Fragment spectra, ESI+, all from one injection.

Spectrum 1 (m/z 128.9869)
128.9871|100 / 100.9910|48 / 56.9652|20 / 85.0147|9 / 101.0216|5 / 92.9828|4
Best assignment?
Reads as inorganic or metal-containing ion. A better scan would help confirm this. Retention 1.9 min.

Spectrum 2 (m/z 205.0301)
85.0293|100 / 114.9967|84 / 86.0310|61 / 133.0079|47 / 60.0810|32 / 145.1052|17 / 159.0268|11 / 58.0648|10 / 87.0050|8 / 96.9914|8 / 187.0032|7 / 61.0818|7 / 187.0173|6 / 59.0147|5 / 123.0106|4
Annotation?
No formula scored well. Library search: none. Retention 1.9 min.

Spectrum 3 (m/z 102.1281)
102.1285|100 = C6H16N+ precursor / 74.0964|18 = C4H12N+ (loss of C2H4) / 58.0651|10 = C3H8N+ (loss of C3H8) / 72.0823|4 / 85.0874|2
Which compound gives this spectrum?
Likely Triethylamine, CCN(CC)CC (C6H15N, [M+H]+). Retention 1.9 min.
Possible structures for C6H15N [M+H]+ (probability): Triethylamine, CCN(CC)CC: 0.77 | something else: 0.23

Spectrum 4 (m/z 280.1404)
262.1297|100 = C11H20NO6+ (loss of H2O) / 216.1240|88 = C10H18NO4+ (loss of CH2O2 + H2O) / 244.1177|54 = C11H18NO5+ (loss of 2 H2O) / 118.0850|38 / 72.0795|31 / 130.0851|27 / 198.1094|23 / 234.1337|17 = C10H20NO5+ (loss of CH2O2) / 154.9578|14 / 196.9313|11 / 57.0309|9 / 160.9884|9 / 196.1022|9 / 243.9345|8 / 127.0414|8 / 164.9325|7 / 133.9672|6 / 170.1173|6 = C9H16NO2+
Identity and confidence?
Ion C11H22NO7+, likely [M+H]+ of C11H21NO7; structure open. A better scan would help confirm this. Retention 1.9 min.
Possible structures for C11H21NO7 [M+H]+ (probability): N-(1-Deoxy-1-fructosyl)valine, CC(C)C(NCC1(O)OC(CO)C(O)C1O)C(=O)O: 0.28 | CC(C)C(NCC(=O)C(O)C(O)C(O)CO)C(=O)O: 0.15 | N-(1-deoxy-fructopyranos-1-yl)-valine betaine, CC(C)C(NCC1(O)OCC(O)C(O)C1O)C(=O)O: 0.11 | Fructosyl valine, CC(C)C(NC1(CO)OC(CO)C(O)C1O)C(=O)O: 0.06 | something else: 0.40

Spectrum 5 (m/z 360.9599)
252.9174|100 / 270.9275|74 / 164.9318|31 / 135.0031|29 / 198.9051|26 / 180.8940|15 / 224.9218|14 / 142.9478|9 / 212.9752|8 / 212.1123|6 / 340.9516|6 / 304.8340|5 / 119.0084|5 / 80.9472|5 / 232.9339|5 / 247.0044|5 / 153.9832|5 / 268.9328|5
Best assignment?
Reads as inorganic or metal-containing ion. Retention 2.0 min.

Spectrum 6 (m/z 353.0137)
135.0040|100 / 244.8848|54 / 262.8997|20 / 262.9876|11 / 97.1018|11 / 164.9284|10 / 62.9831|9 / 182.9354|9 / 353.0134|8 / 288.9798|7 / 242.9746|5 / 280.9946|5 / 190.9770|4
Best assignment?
Reads as inorganic or metal-containing ion. Retention 2.0 min.

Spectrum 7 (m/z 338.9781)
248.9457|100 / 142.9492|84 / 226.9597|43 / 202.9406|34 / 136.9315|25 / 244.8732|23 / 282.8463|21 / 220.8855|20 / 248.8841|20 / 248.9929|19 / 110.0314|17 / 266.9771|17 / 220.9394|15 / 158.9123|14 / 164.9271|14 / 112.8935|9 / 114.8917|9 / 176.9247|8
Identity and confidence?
Reads as inorganic or metal-containing ion. A better scan would help confirm this. Retention 2.0 min.

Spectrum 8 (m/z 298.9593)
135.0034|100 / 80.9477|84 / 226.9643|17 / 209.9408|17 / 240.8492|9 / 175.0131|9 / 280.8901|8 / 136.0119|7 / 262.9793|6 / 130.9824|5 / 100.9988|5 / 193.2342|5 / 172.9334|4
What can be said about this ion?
Reads as inorganic or metal-containing ion. A better scan would help confirm this. Retention 2.0 min.

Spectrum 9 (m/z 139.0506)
139.0506|100 = C6H7N2O2+ precursor / 121.0395|86 = C6H5N2O+ (loss of H2O) / 93.0451|77 = C5H5N2+ (loss of CH2O2) / 79.0202|64 / 80.9481|18 / 68.0516|7 / 97.0400|6 = C4H5N2O+ (loss of C2H2O) / 93.0121|5 / 95.0602|4 = C5H7N2+ (loss of CO2)
What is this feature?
Likely Urocanic acid, O=C(O)C=Cc1cnc[nH]1 (C6H6N2O2, [M+H]+). Retention 2.1 min.
Possible structures for C6H6N2O2 [M+H]+ (probability): Urocanic acid, O=C(O)C=Cc1cnc[nH]1: 0.80 | something else: 0.20

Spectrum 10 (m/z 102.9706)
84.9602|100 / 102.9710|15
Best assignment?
Reads as inorganic or metal-containing ion. Retention 2.1 min.

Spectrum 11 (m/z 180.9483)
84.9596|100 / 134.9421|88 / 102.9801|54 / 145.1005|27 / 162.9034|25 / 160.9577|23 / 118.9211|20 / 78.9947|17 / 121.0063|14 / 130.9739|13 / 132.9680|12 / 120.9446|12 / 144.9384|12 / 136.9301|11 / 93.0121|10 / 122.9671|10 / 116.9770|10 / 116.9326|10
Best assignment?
Reads as inorganic or metal-containing ion. A better scan would help confirm this. Retention 2.2 min.

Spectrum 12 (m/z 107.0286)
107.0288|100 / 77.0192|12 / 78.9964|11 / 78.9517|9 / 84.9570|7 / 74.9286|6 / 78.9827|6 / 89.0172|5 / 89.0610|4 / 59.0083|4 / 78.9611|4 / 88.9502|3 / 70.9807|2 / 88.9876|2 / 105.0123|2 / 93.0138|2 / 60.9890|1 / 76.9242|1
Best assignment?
Precursor loses H2O to 89.0172, C2H4 to 78.9964. No formula scored well. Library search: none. Retention 2.2 min.

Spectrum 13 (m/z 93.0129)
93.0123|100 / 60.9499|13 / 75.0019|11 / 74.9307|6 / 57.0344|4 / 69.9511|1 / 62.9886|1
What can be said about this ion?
Reads as inorganic or metal-containing ion. A better scan would help confirm this. Retention 2.2 min.

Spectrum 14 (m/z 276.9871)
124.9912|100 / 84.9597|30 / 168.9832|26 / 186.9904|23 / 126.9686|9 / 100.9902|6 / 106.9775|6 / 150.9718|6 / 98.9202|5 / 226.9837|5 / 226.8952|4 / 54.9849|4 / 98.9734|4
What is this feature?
Reads as inorganic or metal-containing ion. Retention 2.3 min.

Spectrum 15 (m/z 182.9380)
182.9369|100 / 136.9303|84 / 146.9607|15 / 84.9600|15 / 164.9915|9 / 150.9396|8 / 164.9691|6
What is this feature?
Ion formula probably C5H2ClNaO2P+. A better scan would help confirm this. Retention 2.3 min.

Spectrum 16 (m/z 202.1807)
202.1800|100 = C11H24NO2+ precursor / 102.0920|43 = C5H12NO+ / 62.0605|34 = C2H8NO+ / 85.0661|11 = C5H9O+ / 97.0264|10 / 57.0686|7 / 112.9930|6 / 81.0359|5 / 146.1194|5 / 81.0683|4 / 152.9775|3 / 184.9598|3 / 156.9816|2 / 164.9292|2 / 95.0844|2 / 139.9555|2 / 120.9526|2 / 134.9404|2
Best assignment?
Tentatively 4-Hydroxy-1-(2-hydroxyethyl)-2,2,6,6-tetramethylpiperidine, CC1(C)CC(O)CC(C)(C)N1CCO (C11H23NO2, [M+H]+). A better scan would help confirm this. Retention 2.4 min.
Possible structures for C11H23NO2 [M+H]+ (probability): 4-Hydroxy-1-(2-hydroxyethyl)-2,2,6,6-tetramethylpiperidine, CC1(C)CC(O)CC(C)(C)N1CCO: 0.68 | 1-(2-hydroxyethyl)-2,2,5,5-tetramethylpiperidin-4-ol, CC1(C)CN(CCO)C(C)(C)CC1O: 0.06 | 1-(2-hydroxyethyl)-2,2,5,6-tetramethylpiperidin-4-ol, CC1C(O)CC(C)(C)N(CCO)C1C: 0.04 | something else: 0.22

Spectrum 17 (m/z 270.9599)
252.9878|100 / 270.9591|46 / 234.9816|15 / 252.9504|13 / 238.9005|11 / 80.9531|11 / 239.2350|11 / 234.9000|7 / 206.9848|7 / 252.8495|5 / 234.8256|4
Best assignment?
Reads as inorganic or metal-containing ion. A better scan would help confirm this. Retention 2.4 min.

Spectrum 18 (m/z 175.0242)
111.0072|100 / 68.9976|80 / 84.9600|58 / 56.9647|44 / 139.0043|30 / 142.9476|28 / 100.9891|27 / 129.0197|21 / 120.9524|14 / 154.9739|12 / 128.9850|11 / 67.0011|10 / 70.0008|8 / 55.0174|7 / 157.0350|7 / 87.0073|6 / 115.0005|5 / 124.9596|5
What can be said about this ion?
The ion is C6H7O6+. A better scan would help confirm this. Retention 2.4 min.

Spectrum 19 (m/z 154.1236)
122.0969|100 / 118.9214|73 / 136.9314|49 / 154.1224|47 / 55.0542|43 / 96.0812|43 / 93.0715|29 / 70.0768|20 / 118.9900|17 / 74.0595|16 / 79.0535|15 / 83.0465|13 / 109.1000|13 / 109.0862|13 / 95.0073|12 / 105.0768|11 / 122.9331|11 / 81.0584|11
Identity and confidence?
The ion is C9H16NO+. Retention 2.5 min.

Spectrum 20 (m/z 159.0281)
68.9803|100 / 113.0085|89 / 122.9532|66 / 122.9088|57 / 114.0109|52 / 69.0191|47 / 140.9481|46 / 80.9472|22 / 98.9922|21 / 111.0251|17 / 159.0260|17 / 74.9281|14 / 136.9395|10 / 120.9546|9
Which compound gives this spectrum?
The ion is C5H4N4NaO+. This ion alone may not settle the call. Much of the strong signal is not assigned to this ion. Retention 2.5 min.

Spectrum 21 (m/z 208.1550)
208.1564|100 = C9H22NO4+ precursor / 146.1180|78 = C7H16NO2+ (loss of C2H6O2) / 70.0655|45 = C4H8N+ / 132.1016|25 = C6H14NO2+ (loss of C3H8O2) / 88.0761|20 = C4H10NO+ / 84.9590|15 / 164.9954|10 / 86.0953|9 / 94.0629|8 / 116.1058|7 / 137.0082|6 / 150.1164|6 / 74.0613|6 = C3H8NO+ / 172.9331|6 / 149.0575|6 / 80.9468|5 / 128.1048|5 / 81.0588|5
What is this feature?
Ion C9H22NO4+, likely [M+H]+ of C9H21NO4; structure open. A better scan would help confirm this. Retention 2.5 min.

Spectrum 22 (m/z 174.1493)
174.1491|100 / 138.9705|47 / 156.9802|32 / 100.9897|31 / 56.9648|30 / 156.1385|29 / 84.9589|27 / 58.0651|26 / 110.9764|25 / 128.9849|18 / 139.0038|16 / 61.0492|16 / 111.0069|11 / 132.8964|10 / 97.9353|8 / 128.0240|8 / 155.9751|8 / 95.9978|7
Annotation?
Ion formula probably C9H20NO2+. Much of the strong signal is not assigned to this ion. Retention 2.7 min.

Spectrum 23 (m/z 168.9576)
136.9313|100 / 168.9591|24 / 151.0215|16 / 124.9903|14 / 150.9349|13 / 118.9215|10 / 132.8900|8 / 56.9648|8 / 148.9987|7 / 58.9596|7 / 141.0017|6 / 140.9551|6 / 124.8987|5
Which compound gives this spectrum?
Reads as inorganic or metal-containing ion. Retention 2.7 min.

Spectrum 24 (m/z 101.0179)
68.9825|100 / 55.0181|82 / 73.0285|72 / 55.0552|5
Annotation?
No formula scored well. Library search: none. Retention 2.7 min.

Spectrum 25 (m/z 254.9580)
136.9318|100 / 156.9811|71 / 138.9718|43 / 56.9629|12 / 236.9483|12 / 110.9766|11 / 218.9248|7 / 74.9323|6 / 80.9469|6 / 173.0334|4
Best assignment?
Reads as inorganic or metal-containing ion. Retention 2.7 min.

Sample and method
Organism or sample type: Mus musculus
Mass spectrometer: 6545 Q-TOF LC/MS
Study design: Bronchoalveolar lavage fluid from mice with or without induced acute respiratory distress syndrome was analysed by untargeted metabolomics. ARDS mice were treated with engineered extracellular vesicles carrying IL-10 or IL-4, and compared with sham-treated and LPS-only mice and with healthy controls.
Health: healthy
Material: bronchoalveolar lavage fluid
Extract: chloroform-methanol-water (1:3:1)
Latitude and longitude as deposited: 40.00 N, 83.02 W
Treatment: untreated control
Study: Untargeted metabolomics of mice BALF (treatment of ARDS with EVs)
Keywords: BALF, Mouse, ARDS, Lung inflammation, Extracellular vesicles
